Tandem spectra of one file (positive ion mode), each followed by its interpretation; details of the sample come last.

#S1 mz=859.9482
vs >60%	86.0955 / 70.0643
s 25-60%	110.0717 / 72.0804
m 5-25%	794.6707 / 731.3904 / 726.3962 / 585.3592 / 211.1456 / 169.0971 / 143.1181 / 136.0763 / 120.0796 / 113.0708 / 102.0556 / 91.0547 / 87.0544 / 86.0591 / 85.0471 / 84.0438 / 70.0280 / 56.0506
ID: Fragments with one fitting formula: 169.0971 C8H13N2O2+, 143.1181 C7H15N2O+, 136.0763 C8H10NO+, 113.0708 C5H9N2O+, 102.0556 C4H8NO2+, 91.0547 C7H7+, 84.0438 C4H6NO+, 72.0804 C4H10N+. Retention time: 11.6 min.

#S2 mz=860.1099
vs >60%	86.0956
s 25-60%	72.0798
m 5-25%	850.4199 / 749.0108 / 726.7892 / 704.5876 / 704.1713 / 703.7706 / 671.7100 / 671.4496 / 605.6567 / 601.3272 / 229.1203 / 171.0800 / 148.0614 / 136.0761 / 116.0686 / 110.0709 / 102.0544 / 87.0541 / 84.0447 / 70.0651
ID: Fragments with one fitting formula: 136.0761 C8H10NO+, 110.0709 C5H8N3+, 102.0544 C4H8NO2+, 84.0447 C4H6NO+, 70.0651 C4H8N+. Retention time: 11.7 min.

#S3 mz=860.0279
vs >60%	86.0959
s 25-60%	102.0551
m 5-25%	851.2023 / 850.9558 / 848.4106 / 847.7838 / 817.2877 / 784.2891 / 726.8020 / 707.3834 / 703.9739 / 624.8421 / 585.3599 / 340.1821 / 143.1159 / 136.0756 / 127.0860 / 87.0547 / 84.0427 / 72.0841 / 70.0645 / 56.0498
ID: Fragments with one fitting formula: 136.0756 C8H10NO+, 102.0551 C4H8NO2+, 87.0547 C3H7N2O+, 86.0959 C5H12N+, 70.0645 C4H8N+, 56.0498 C3H6N+. Retention time: 11.7 min.

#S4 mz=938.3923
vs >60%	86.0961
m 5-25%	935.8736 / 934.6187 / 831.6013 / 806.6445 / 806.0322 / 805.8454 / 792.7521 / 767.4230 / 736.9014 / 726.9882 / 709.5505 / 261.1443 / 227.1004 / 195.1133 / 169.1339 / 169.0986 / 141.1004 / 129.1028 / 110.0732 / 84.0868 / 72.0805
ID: Fragments with one fitting formula: 169.1339 C9H17N2O+, 129.1028 C6H13N2O+, 86.0961 C5H12N+, 72.0805 C4H10N+. Retention time: 11.7 min.

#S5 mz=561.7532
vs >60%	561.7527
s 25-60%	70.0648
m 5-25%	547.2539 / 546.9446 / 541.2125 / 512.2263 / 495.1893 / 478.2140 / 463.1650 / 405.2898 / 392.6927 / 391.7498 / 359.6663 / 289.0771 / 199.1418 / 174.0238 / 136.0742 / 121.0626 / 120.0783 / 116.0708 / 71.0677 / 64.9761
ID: Fragments with one fitting formula: 116.0708 C5H10NO2+, 70.0648 C4H8N+. Retention time: 11.8 min.

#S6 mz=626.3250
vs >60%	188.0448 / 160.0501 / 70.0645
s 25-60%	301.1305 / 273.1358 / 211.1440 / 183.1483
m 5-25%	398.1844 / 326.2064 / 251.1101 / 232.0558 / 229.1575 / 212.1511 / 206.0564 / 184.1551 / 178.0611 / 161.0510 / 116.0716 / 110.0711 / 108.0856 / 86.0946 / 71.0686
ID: Fragments with one fitting formula: 110.0711 C5H8N3+, 70.0645 C4H8N+. Retention time: 11.8 min.

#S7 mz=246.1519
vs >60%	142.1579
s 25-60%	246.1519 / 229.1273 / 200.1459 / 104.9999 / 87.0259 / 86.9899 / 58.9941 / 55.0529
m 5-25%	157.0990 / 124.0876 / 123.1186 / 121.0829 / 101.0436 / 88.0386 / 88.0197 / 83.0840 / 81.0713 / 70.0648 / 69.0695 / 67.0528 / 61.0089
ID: Composition C12H24NO2S+; not identified further. A better scan would help confirm this. Retention time: 11.9 min.

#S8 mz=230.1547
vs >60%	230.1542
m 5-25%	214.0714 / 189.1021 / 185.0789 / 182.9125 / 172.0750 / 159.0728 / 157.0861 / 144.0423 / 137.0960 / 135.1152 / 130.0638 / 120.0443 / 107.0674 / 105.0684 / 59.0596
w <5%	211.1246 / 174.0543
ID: Composition C15H20NO+; not identified further. A better scan would help confirm this. Retention time: 11.9 min.

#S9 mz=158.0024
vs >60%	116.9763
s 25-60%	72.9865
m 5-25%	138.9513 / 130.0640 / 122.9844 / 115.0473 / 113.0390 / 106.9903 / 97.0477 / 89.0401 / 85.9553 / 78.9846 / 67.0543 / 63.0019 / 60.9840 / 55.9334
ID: Likely inorganic or metal-containing ion. A better scan would help confirm this. Retention time: 12.0 min.

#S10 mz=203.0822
vs >60%	185.0711 [C11H9N2O+ (loss of H2O)]
s 25-60%	203.0806 [C11H11N2O2+ precursor]
m 5-25%	189.0465 / 186.0740 / 184.0633 / 157.0733 / 155.0796 / 132.0457 / 130.0651 [C9H8N+ (loss of C2H3NO2)] / 130.0408 [C9H6O+•] / 117.0558 / 115.0536 [C9H7+ (loss of C2H4N2O2)] / 105.0451 [C6H5N2+ (loss of C5H6O2)] / 77.0381 [C6H5+] / 52.0168
w <5%	156.0662 / 155.0587 / 143.0748 / 113.0403 / 103.0568 / 92.0484 / 66.0331 [C4H4N+]
ID: [M+H]+ of C11H10N2O2; best candidate, uncertain: Vasicinone, O=c1c2ccccc2nc2n1CCC2O. A better scan would help confirm this. Retention time: 12.6 min.
Structure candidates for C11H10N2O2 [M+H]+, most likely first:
Vasicinone, O=c1c2ccccc2nc2n1CCC2O, p=54%
other, p=46%

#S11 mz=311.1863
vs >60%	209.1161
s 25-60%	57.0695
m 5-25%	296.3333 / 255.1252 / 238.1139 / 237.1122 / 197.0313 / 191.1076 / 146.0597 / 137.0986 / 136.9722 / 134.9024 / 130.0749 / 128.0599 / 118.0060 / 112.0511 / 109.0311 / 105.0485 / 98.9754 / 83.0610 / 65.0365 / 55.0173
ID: Composition C17H27O5+; not identified further. A better scan would help confirm this. Retention time: 13.5 min.

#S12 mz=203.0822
vs >60%	185.0709 [C11H9N2O+ (loss of H2O)]
s 25-60%	203.0809 [C11H11N2O2+ precursor]
m 5-25%	184.0713 / 161.1038 / 156.0675 / 152.9911 / 142.0531 / 120.0439 [C7H6NO+ (loss of C4H5NO)] / 115.0555 / 106.0661 [C7H8N+ (loss of C4H3NO2)] / 105.0298 / 102.0336 [C7H4N+] / 93.0579 / 92.0492 [C6H6N+] / 84.9603 / 83.0315 / 82.9827 / 77.0373 / 70.9926 / 65.0393 [C5H5+] / 54.0328 / 51.0237 [C4H3+]
ID: Likely formula C11H10N2O2 ([M+H]+, ion C11H11N2O2+). Retention time: 13.7 min.
Structure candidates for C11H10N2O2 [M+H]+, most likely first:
Vasicinone, O=c1c2ccccc2nc2n1CCC2O, p=14%
other, p=86%

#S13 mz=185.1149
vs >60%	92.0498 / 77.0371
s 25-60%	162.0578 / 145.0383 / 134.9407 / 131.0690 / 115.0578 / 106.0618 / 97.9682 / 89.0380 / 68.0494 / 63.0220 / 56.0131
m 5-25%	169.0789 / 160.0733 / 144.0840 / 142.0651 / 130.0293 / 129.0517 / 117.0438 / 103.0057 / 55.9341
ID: Losses from the precursor: C4H8 to 129.0517. Retention time: 14.2 min.

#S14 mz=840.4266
vs >60%	261.0774 [C15H9N4O+] / 70.0644 [C4H8N+]
s 25-60%	402.1540 / 374.1614 / 229.1564
m 5-25%	776.3449 / 613.2954 / 499.2187 / 439.2920 / 403.1565 / 239.0920 / 235.0378 / 233.0838 / 230.1584 / 211.1469 [C9H24O3P+] / 194.1154 [C7H12N7+] / 187.0609 / 146.0333 / 135.0022 / 86.0993 / 80.9467 / 70.0932
ID: Tentative composition C38H63N7O12P+. Retention time: 14.6 min.

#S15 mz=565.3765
vs >60%	294.1841 [C18H25NNaO+]
m 5-25%	503.2566 / 411.8376 / 339.8324 / 312.1923 / 296.1849 / 295.1870 / 293.1860 / 292.1707 [C20H22NO+] / 272.1927 / 226.9536 / 216.9218 / 156.9534 / 136.0639
w <5%	338.8363
ID: Composition C36H50N2NaO2+; not identified further. A better scan would help confirm this. Retention time: 15.0 min.

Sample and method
Organism or sample type: Pseudomonas aeruginosa
Instrument: timsTOF Pro
This injection: extract: methanol; time: grown to OD600 about 2; method: reversed-phase C18 LC-MS, ESI positive, timsTOF Pro; strain: isolate ZG8510487; material: bacterial cell pellet; medium: LB medium
Data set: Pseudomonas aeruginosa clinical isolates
